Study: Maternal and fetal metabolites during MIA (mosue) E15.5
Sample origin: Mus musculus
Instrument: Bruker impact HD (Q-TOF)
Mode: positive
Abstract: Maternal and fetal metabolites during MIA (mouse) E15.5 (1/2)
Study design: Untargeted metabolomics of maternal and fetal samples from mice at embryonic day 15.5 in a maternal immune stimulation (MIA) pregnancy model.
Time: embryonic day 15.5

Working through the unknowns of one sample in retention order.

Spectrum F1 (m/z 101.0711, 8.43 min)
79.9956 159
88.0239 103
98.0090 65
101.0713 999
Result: Ion formula probably C4H9N2O+.

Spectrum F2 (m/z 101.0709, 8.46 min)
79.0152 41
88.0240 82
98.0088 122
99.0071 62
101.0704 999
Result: Likely formula C4H8N2O ([M+H]+, ion C4H9N2O+).

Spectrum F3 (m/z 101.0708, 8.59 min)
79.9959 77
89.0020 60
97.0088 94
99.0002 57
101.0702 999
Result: Ion formula probably C4H9N2O+.

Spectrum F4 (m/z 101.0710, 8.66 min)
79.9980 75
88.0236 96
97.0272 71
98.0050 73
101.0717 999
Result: Likely formula C4H8N2O ([M+H]+, ion C4H9N2O+).

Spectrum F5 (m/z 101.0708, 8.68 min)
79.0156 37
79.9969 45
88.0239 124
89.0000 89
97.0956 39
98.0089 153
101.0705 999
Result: Ion formula probably C4H9N2O+.

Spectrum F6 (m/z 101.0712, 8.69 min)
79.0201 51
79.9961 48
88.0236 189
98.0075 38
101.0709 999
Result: Ion formula probably C4H9N2O+. This scan alone may not settle the call.

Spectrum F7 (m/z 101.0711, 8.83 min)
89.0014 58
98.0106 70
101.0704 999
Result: Ion formula probably C4H9N2O+. This scan alone may not settle the call.

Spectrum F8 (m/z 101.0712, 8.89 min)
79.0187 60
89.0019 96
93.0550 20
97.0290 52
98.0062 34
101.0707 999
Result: Ion formula probably C4H9N2O+. This scan alone may not settle the call.

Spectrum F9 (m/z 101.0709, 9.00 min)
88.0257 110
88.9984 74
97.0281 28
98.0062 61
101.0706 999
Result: Likely formula C4H8N2O ([M+H]+, ion C4H9N2O+).

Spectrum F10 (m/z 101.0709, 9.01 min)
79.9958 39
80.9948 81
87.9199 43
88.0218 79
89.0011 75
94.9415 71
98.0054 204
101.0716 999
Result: Ion formula probably C4H9N2O+. This scan alone may not settle the call.

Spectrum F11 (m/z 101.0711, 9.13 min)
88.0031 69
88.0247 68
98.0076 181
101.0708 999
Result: Composition C4H9N2O+; not identified further. This scan alone may not settle the call.

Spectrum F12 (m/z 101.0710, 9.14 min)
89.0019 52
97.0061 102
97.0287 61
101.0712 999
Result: Ion formula probably C4H9N2O+. This scan alone may not settle the call.

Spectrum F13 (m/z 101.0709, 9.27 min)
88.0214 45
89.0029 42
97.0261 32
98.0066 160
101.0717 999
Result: Composition C4H9N2O+; not identified further. This scan alone may not settle the call.

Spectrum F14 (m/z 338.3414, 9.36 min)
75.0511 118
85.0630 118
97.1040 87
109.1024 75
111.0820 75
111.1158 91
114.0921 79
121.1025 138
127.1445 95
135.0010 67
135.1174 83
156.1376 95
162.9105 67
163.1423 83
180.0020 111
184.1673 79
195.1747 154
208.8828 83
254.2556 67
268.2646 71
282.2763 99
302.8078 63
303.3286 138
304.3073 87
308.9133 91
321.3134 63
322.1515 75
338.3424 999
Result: Fragment formulas: 282.2763 C18H36NO+, 195.1747 C13H23O+, 156.1376 C9H18NO+. Likely formula C22H43NO ([M+H]+, ion C22H44NO+).

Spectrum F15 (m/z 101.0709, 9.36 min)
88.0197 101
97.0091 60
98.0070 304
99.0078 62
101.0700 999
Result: Composition C4H9N2O+; not identified further. This scan alone may not settle the call.

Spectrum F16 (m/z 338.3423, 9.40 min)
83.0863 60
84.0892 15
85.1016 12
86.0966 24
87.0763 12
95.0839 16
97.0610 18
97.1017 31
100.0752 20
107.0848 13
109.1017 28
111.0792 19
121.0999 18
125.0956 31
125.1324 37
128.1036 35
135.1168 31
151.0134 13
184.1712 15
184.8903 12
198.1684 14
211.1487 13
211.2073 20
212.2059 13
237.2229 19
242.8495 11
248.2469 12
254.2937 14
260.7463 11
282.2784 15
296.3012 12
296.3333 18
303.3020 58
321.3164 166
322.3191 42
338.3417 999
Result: Composition C22H44NO+; not identified further. This scan alone may not settle the call.
